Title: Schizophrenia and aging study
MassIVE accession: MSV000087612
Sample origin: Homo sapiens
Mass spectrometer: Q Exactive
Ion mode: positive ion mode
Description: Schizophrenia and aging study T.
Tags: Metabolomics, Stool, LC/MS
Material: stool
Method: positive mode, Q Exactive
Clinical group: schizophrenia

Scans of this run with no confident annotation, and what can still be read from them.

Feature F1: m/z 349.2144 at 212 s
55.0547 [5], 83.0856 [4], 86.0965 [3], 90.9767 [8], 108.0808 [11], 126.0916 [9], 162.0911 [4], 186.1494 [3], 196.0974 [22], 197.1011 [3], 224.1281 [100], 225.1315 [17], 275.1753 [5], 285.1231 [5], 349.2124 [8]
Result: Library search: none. Formula: undetermined. By mass alone: 126.0916 C7H12NO+, 108.0808 C7H10N+.

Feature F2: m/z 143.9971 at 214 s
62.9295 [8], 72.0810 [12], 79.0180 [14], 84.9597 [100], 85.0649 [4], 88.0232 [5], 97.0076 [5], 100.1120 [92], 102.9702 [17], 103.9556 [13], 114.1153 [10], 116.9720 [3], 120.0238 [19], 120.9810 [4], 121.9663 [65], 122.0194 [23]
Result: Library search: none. Formula: undetermined. By mass alone: 79.0180 C5H3O+.

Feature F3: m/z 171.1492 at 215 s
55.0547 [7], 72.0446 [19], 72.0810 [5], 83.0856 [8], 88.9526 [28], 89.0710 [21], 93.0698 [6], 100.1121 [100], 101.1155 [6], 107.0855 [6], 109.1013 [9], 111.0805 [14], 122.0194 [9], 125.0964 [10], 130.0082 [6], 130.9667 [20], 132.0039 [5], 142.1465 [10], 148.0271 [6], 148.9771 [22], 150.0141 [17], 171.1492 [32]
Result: Assigned ions: 111.0805 C7H11O+, 100.1121 C6H14N+, 89.0710 C3H9N2O+, 72.0446 C3H6NO+. Likely formula C9H18N2O ([M+H]+, ion C9H19N2O+).

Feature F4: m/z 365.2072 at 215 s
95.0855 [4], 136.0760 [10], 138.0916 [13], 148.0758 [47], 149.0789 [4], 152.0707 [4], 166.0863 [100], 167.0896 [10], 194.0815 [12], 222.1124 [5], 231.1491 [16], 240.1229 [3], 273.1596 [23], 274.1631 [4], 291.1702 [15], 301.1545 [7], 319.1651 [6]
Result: Peaks explained: 291.1702 C16H23N2O3+, 273.1596 C16H21N2O2+, 231.1491 C14H19N2O+, 166.0863 C9H12NO2+, 148.0758 C9H10NO+, 138.0916 C8H12NO+. Ion formula probably C19H29N2O5+.

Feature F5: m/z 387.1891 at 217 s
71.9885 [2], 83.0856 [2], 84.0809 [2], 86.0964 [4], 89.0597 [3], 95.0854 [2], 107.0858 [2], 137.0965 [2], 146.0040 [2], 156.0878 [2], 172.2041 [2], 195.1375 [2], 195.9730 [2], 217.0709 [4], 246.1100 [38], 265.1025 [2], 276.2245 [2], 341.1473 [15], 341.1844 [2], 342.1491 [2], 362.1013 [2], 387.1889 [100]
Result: Fragment formulas: 341.1473 C17H22N2NaO4+, 246.1100 C12H17NNaO3+, 86.0964 C5H12N+. Ion formula probably C19H28N2NaO5+.

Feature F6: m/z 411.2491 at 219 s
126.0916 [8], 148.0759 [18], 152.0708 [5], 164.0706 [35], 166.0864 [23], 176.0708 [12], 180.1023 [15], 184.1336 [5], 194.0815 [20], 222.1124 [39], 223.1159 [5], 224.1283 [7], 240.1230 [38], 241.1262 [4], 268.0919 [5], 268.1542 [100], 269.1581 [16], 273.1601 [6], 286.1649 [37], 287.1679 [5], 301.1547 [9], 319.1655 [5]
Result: Peaks explained: 268.1542 C14H22NO4+, 240.1230 C12H18NO4+, 222.1124 C12H16NO3+. Likely formula C21H34N2O6 ([M+H]+, ion C21H35N2O6+).

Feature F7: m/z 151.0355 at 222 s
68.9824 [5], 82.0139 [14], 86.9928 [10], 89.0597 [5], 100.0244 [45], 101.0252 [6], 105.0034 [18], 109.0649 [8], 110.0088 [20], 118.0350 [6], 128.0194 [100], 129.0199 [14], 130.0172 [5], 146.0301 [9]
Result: Reads as magnesium adduct ion (MgC5H7N2O2+).

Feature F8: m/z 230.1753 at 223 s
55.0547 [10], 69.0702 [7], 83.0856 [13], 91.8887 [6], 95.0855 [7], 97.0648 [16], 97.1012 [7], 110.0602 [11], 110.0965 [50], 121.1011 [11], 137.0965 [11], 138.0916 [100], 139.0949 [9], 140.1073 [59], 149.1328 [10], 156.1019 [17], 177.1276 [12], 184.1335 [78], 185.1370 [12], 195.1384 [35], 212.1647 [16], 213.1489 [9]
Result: Assigned ions: 184.1335 C10H18NO2+, 140.1073 C8H14NO+, 110.0965 C7H12N+. Ion formula probably C12H24NO3+.

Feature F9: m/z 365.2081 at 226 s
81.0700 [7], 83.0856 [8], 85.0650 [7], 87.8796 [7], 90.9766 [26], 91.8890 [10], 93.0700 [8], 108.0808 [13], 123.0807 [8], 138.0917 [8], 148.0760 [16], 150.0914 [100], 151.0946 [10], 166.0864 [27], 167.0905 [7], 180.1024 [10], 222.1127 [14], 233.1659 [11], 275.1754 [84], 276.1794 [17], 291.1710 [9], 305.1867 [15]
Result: Ion formula probably C19H29N2O5+. A better scan would help confirm this.

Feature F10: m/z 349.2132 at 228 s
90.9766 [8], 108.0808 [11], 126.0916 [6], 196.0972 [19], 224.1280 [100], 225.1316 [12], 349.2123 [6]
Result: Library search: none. Formula: undetermined. By mass alone: 126.0916 C7H12NO+, 108.0808 C7H10N+.

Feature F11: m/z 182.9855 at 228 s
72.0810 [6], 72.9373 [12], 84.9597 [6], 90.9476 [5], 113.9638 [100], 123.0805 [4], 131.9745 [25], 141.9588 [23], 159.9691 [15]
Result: Reads as inorganic or metal-containing ion.

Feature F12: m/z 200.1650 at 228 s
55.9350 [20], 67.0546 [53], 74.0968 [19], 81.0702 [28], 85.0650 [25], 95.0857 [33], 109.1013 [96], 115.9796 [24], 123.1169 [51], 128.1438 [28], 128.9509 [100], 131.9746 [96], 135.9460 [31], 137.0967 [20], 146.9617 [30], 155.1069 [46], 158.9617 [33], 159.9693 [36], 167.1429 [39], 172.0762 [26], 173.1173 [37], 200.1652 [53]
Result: Ion formula probably C11H22NO2+. The call may need more than this one scan.

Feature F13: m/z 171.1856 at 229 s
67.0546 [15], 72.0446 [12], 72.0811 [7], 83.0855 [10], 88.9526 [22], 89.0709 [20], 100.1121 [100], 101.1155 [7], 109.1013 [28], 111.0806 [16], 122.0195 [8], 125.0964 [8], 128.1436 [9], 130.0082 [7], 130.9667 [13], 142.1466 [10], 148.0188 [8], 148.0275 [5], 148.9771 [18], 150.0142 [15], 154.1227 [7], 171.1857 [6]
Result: Likely formula C10H22N2 ([M+H]+, ion C10H23N2+). Some main peaks are unassigned, so the spectrum may be mixed.

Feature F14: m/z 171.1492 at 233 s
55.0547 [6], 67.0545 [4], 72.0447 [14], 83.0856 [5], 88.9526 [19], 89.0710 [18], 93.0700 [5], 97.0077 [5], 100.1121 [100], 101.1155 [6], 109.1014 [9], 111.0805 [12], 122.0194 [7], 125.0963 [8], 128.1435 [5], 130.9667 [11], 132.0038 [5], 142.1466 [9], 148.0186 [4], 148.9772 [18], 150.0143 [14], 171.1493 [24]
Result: Fragment formulas: 100.1121 C6H14N+, 89.0710 C3H9N2O+. Likely formula C9H18N2O ([M+H]+, ion C9H19N2O+).

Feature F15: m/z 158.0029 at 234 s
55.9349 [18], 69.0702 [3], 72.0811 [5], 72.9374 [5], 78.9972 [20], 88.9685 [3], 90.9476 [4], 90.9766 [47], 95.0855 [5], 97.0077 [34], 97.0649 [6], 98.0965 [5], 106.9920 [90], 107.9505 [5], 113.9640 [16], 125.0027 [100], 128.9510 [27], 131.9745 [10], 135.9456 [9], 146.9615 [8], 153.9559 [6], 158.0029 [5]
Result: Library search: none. Formula: undetermined.

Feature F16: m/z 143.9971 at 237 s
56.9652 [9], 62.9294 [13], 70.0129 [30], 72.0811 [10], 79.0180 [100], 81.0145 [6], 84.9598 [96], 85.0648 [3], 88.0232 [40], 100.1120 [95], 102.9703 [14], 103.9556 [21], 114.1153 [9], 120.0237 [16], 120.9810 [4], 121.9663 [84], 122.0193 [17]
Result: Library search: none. Formula: undetermined. By mass alone: 79.0180 C5H3O+.

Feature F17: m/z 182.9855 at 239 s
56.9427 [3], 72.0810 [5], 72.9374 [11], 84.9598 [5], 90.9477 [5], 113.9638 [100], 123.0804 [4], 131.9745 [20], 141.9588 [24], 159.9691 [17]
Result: Reads as inorganic or metal-containing ion.

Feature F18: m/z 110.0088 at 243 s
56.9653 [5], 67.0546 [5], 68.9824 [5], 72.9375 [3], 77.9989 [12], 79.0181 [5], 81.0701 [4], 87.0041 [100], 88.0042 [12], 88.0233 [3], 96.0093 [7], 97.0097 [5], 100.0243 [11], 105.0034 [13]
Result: Reads as magnesium adduct ion (MgC3H4NO2+).

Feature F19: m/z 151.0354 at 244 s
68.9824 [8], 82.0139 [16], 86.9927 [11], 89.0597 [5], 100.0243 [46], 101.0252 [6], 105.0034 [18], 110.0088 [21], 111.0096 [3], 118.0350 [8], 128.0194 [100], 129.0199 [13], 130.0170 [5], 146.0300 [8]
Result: Reads as magnesium adduct ion (MgC5H7N2O2+).

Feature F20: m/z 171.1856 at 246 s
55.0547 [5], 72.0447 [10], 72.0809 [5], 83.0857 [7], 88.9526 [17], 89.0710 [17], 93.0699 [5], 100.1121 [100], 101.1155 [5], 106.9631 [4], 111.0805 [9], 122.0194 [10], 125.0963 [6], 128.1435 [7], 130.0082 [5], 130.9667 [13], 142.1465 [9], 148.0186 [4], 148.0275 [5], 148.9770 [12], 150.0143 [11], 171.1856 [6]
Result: Main product ions: 128.1435 C8H18N+, 100.1121 C6H14N+, 83.0857 C6H11+, 72.0809 C4H10N+. Likely formula C10H22N2 ([M+H]+, ion C10H23N2+).

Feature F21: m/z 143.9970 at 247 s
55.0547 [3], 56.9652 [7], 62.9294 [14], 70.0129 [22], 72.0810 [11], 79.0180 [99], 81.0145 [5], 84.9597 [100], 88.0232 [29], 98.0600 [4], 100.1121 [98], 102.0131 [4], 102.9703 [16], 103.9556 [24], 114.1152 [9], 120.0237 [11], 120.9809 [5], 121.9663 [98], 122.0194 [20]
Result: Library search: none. Formula: undetermined. By mass alone: 79.0180 C5H3O+.

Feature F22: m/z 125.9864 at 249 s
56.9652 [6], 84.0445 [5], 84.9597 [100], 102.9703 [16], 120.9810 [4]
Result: Reads as calcium adduct ion (CaC3H4NO2+).
